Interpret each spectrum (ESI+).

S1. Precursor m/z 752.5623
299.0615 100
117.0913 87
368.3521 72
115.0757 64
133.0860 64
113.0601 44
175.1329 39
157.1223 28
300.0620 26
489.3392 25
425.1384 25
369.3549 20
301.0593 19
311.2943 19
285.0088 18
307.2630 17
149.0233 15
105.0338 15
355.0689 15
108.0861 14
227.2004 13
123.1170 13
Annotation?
Unknown. Observed at 35.6 min.

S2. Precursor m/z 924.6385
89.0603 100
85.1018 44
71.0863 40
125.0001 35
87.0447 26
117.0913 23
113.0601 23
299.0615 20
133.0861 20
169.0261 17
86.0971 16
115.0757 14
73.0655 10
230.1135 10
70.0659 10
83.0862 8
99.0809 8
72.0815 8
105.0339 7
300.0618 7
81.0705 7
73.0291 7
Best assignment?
[M+NH4]+ of C44H91O16P; a weak lead is CCCCCCCCCCOCCOCCOCCOCCOCCOCCOP(=O)(O)OCCOCCOCCOCCOCCOCCOCCCCCCCCCC or something close to it. Observed at 35.6 min.
Peak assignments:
- 71.0863 C5H11+
- 73.0291 C3H5O2+
- 73.0655 C4H9O+
- 81.0705 C6H9+
- 83.0862 C6H11+
- 85.1018 C6H13+
- 87.0447 C4H7O2+
- 89.0603 C4H9O2+
- 99.0809 C6H11O+
- 105.0339 C7H5O+
- 113.0601 C6H9O2+
- 115.0757 C6H11O2+
- 117.0913 C6H13O2+
- 125.0001 C2H6O4P+
- 169.0261 C4H10O5P+
Chance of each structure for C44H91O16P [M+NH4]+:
- 0.37 CCCCCCCCCCOCCOCCOCCOCCOCCOCCOP(=O)(O)OCCOCCOCCOCCOCCOCCOCCCCCCCCCC
- 0.63 something else

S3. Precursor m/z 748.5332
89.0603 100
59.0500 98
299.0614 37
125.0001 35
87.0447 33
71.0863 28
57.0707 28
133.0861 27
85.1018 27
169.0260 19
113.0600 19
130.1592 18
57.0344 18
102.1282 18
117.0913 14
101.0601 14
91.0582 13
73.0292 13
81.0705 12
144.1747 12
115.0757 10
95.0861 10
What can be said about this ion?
Small ions: 144.1747 C9H22N+, 130.1592 C8H20N+, 102.1282 C6H16N+, 89.0603 C4H9O2+, 87.0447 C4H7O2+, 85.1018 C6H13+, 81.0705 C6H9+, 73.0292 C3H5O2+, 71.0863 C5H11+, 59.0500 C3H7O+, 57.0707 C4H9+, 57.0344 C3H5O+. Often a marker: 89.0603 (polyethylene glycol unit); isomers are possible. Observed at 35.6 min.

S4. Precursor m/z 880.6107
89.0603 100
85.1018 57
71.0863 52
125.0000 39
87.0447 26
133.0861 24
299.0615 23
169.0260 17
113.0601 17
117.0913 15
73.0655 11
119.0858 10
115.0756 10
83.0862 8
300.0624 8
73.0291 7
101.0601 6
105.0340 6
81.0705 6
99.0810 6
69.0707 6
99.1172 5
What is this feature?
Small ions: 89.0603 C4H9O2+, 87.0447 C4H7O2+, 85.1018 C6H13+, 83.0862 C6H11+, 81.0705 C6H9+, 73.0291 C3H5O2+, 71.0863 C5H11+, 69.0707 C5H9+. Often a marker: 89.0603 (polyethylene glycol unit); isomers are possible. Observed at 35.6 min.

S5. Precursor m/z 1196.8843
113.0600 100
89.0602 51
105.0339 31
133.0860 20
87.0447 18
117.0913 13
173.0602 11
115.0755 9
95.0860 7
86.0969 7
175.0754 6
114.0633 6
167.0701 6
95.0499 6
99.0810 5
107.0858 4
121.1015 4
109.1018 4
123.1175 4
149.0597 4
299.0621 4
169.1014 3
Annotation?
Small ions: 89.0602 C4H9O2+, 87.0447 C4H7O2+, 86.0969 C5H12N+. Often a marker: 89.0602 (polyethylene glycol unit); isomers are possible. Observed at 35.7 min.

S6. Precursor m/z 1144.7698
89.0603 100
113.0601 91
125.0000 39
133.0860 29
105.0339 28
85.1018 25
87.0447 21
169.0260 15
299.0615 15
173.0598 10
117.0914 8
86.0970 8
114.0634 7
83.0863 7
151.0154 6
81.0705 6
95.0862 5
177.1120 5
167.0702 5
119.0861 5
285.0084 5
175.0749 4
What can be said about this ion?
Small ions: 89.0603 C4H9O2+, 87.0447 C4H7O2+, 86.0970 C5H12N+, 85.1018 C6H13+, 83.0863 C6H11+, 81.0705 C6H9+. Often a marker: 89.0603 (polyethylene glycol unit); isomers are possible. Observed at 35.7 min.

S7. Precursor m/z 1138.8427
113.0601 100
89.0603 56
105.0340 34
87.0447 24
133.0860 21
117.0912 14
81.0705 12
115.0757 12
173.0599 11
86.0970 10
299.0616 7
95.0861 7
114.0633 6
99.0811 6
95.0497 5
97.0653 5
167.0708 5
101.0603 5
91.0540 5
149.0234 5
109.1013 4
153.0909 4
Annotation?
Small ions: 89.0603 C4H9O2+, 87.0447 C4H7O2+, 86.0970 C5H12N+, 81.0705 C6H9+. Often a marker: 89.0603 (polyethylene glycol unit); isomers are possible. Observed at 35.7 min.

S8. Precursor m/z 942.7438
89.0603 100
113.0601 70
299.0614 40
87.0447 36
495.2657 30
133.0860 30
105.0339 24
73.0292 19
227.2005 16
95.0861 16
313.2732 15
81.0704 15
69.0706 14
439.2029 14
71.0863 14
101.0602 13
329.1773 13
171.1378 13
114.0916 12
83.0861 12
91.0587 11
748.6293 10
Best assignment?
Small ions: 89.0603 C4H9O2+, 87.0447 C4H7O2+, 83.0861 C6H11+, 73.0292 C3H5O2+, 71.0863 C5H11+, 69.0706 C5H9+. Often a marker: 89.0603 (polyethylene glycol unit); isomers are possible. Observed at 35.7 min.

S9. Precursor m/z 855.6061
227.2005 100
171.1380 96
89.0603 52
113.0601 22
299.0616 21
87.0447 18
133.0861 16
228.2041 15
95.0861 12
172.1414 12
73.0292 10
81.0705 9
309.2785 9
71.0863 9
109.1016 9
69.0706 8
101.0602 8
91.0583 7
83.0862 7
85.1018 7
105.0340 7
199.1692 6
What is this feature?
Best ion formula, uncertain: C44H87O15+. Another ion of the same compound would help confirm this. Observed at 35.7 min.
Peak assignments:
- 69.0706 C5H9+
- 71.0863 C5H11+
- 73.0292 C3H5O2+
- 81.0705 C6H9+
- 83.0862 C6H11+
- 85.1018 C6H13+
- 87.0447 C4H7O2+
- 89.0603 C4H9O2+
- 95.0861 C7H11+
- 101.0602 C5H9O2+
- 105.0340 C7H5O+
- 109.1016 C8H13+
- 113.0601 C6H9O2+
- 171.1380 C10H19O2+
- 199.1692 C12H23O2+
- 227.2005 C14H27O2+
- 309.2785 C20H37O2+

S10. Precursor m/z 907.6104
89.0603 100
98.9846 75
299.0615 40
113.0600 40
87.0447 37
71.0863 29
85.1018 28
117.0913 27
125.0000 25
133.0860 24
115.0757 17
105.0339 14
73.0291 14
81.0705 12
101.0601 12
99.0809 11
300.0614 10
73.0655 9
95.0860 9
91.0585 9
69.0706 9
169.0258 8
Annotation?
Best ion formula, uncertain: C44H92O16P+. Another ion of the same compound would help confirm this. Observed at 35.8 min.
Peak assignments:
- 69.0706 C5H9+
- 71.0863 C5H11+
- 73.0291 C3H5O2+
- 73.0655 C4H9O+
- 81.0705 C6H9+
- 85.1018 C6H13+
- 87.0447 C4H7O2+
- 89.0603 C4H9O2+
- 95.0860 C7H11+
- 98.9846 H4O4P+
- 99.0809 C6H11O+
- 101.0601 C5H9O2+
- 105.0339 C7H5O+
- 113.0600 C6H9O2+
- 115.0757 C6H11O2+
- 117.0913 C6H13O2+
- 125.0000 C2H6O4P+
- 169.0258 C4H10O5P+

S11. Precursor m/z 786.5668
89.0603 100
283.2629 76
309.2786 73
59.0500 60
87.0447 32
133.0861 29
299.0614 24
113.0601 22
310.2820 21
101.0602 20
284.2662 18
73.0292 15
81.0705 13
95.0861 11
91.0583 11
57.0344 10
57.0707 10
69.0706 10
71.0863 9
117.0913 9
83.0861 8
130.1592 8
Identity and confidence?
Small ions: 130.1592 C8H20N+, 89.0603 C4H9O2+, 87.0447 C4H7O2+, 83.0861 C6H11+, 81.0705 C6H9+, 73.0292 C3H5O2+, 71.0863 C5H11+, 69.0706 C5H9+, 59.0500 C3H7O+, 57.0707 C4H9+, 57.0344 C3H5O+. Often a marker: 89.0603 (polyethylene glycol unit); isomers are possible. Observed at 35.8 min.

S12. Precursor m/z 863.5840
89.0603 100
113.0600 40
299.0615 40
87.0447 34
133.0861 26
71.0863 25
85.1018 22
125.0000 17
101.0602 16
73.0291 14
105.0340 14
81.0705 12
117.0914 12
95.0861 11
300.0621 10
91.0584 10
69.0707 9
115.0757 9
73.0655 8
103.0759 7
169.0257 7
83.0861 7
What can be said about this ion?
Small ions: 89.0603 C4H9O2+, 87.0447 C4H7O2+, 85.1018 C6H13+, 83.0861 C6H11+, 81.0705 C6H9+, 73.0291 C3H5O2+, 71.0863 C5H11+, 69.0707 C5H9+. Often a marker: 89.0603 (polyethylene glycol unit); isomers are possible. Observed at 35.8 min.

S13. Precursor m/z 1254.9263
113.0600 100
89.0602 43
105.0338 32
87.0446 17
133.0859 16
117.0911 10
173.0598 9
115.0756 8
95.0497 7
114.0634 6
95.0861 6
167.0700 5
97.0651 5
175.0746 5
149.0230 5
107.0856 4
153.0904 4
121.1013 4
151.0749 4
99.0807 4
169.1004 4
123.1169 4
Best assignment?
Small ions: 89.0602 C4H9O2+, 87.0446 C4H7O2+. Often a marker: 89.0602 (polyethylene glycol unit); isomers are possible. Observed at 35.9 min.

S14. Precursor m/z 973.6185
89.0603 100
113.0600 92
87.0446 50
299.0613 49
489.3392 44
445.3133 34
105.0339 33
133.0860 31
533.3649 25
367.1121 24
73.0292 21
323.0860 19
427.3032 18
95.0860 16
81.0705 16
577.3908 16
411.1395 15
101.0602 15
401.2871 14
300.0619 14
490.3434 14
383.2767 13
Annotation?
Small ions: 89.0603 C4H9O2+, 87.0446 C4H7O2+, 81.0705 C6H9+, 73.0292 C3H5O2+. Often a marker: 89.0603 (polyethylene glycol unit); isomers are possible. Observed at 35.9 min.

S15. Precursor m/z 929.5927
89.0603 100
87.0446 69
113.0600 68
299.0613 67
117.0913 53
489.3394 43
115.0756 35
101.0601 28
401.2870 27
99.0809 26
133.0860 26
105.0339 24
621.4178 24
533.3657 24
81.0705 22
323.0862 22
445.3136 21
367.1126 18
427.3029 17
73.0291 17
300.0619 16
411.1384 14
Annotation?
Ion C44H91NaO16P+, likely [M+Na]+ of C44H91O16P; structure open. Another ion of the same compound would help confirm this. Observed at 35.9 min.
Peak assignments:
- 73.0291 C3H5O2+
- 81.0705 C6H9+
- 87.0446 C4H7O2+
- 89.0603 C4H9O2+
- 99.0809 C6H11O+
- 101.0601 C5H9O2+
- 105.0339 C7H5O+
- 113.0600 C6H9O2+
- 115.0756 C6H11O2+
- 117.0913 C6H13O2+

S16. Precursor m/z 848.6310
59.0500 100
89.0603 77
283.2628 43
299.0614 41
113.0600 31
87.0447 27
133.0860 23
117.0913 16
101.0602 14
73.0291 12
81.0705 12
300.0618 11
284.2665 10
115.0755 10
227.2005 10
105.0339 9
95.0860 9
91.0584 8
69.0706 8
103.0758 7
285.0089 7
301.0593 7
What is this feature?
Best ion formula, uncertain: C42H90NO15+. The call may need more than this one scan. Observed at 35.9 min.
Peak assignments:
- 59.0500 C3H7O+
- 69.0706 C5H9+
- 73.0291 C3H5O2+
- 81.0705 C6H9+
- 87.0447 C4H7O2+
- 89.0603 C4H9O2+
- 95.0860 C7H11+
- 101.0602 C5H9O2+
- 103.0758 C5H11O2+
- 105.0339 C7H5O+
- 113.0600 C6H9O2+
- 115.0755 C6H11O2+
- 117.0913 C6H13O2+
- 227.2005 C14H27O2+
- 283.2628 C18H35O2+
- 285.0089 C7H9O12+
Chance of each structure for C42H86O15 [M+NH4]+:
- 0.10 CCCCCCCCCCOCC(C)OCC(C)OCC(C)OCC(C)OCCOCCOCCOCCOCCOCCOCCOCCOCCOCCO (in silico)
- 0.90 something else

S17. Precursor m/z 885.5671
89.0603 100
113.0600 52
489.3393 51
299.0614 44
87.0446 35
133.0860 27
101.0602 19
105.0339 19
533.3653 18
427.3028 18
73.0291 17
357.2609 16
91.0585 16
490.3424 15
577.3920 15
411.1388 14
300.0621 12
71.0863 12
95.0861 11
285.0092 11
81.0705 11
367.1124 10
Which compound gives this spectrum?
Small ions: 89.0603 C4H9O2+, 87.0446 C4H7O2+, 81.0705 C6H9+, 73.0291 C3H5O2+, 71.0863 C5H11+. Often a marker: 89.0603 (polyethylene glycol unit); isomers are possible. Observed at 36.0 min.

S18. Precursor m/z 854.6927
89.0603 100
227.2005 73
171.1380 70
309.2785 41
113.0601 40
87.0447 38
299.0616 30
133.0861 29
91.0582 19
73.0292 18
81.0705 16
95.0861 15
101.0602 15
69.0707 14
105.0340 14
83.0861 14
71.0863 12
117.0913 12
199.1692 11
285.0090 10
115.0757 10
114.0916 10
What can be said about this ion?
Small ions: 89.0603 C4H9O2+, 87.0447 C4H7O2+, 83.0861 C6H11+, 81.0705 C6H9+, 73.0292 C3H5O2+, 71.0863 C5H11+, 69.0707 C5H9+. Often a marker: 89.0603 (polyethylene glycol unit); isomers are possible. Observed at 36.0 min.

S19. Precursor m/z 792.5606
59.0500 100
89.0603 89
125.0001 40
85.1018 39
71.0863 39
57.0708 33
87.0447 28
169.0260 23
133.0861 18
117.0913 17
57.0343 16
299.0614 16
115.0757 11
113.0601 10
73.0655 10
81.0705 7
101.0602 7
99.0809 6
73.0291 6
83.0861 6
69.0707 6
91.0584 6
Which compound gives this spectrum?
Small ions: 89.0603 C4H9O2+, 87.0447 C4H7O2+, 85.1018 C6H13+, 83.0861 C6H11+, 81.0705 C6H9+, 73.0291 C3H5O2+, 71.0863 C5H11+, 69.0707 C5H9+, 59.0500 C3H7O+, 57.0708 C4H9+, 57.0343 C3H5O+. Often a marker: 89.0603 (polyethylene glycol unit); isomers are possible. Observed at 36.0 min.

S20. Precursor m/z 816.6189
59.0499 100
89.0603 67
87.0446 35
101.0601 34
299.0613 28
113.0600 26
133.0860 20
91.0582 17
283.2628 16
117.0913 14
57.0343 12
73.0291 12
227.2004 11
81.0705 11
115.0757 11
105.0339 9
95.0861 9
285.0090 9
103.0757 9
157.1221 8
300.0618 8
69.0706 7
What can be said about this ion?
Small ions: 89.0603 C4H9O2+, 87.0446 C4H7O2+, 81.0705 C6H9+, 73.0291 C3H5O2+, 69.0706 C5H9+, 59.0499 C3H7O+, 57.0343 C3H5O+. Often a marker: 89.0603 (polyethylene glycol unit); isomers are possible. Observed at 36.1 min.

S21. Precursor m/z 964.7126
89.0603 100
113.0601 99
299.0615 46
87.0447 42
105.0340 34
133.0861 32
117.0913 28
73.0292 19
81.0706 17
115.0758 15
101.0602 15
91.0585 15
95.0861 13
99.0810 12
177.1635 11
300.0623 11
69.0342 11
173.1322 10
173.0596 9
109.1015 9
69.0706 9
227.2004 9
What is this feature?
Best ion formula, uncertain: C48H102NO17+. The call may need more than this one scan. Observed at 36.1 min.
Peak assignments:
- 69.0342 C4H5O+
- 69.0706 C5H9+
- 73.0292 C3H5O2+
- 81.0706 C6H9+
- 87.0447 C4H7O2+
- 89.0603 C4H9O2+
- 95.0861 C7H11+
- 99.0810 C6H11O+
- 101.0602 C5H9O2+
- 105.0340 C7H5O+
- 109.1015 C8H13+
- 113.0601 C6H9O2+
- 115.0758 C6H11O2+
- 117.0913 C6H13O2+
- 173.1322 C13H17+
- 177.1635 C13H21+
- 227.2004 C14H27O2+
Chance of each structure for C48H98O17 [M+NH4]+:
- 0.10 CCCCCCCCCCOCC(C)OCC(C)OCC(C)OCC(C)OCC(C)OCC(C)OCCOCCOCCOCCOCCOCCOCCOCCOCCOCCO (in silico)
- 0.90 something else

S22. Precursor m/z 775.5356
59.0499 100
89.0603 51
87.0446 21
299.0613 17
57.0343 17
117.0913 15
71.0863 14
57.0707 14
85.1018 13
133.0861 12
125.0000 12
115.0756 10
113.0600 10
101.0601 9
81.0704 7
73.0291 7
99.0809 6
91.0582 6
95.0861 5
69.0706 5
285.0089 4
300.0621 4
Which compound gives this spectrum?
Small ions: 89.0603 C4H9O2+, 87.0446 C4H7O2+, 85.1018 C6H13+, 73.0291 C3H5O2+, 71.0863 C5H11+, 59.0499 C3H7O+, 57.0707 C4H9+, 57.0343 C3H5O+. Often a marker: 89.0603 (polyethylene glycol unit); isomers are possible. Observed at 36.1 min.

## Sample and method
Organism: Theonella swinhoei
Acquired on: Q Exactive
Sample metadata: strain: yellow chemotype
Study: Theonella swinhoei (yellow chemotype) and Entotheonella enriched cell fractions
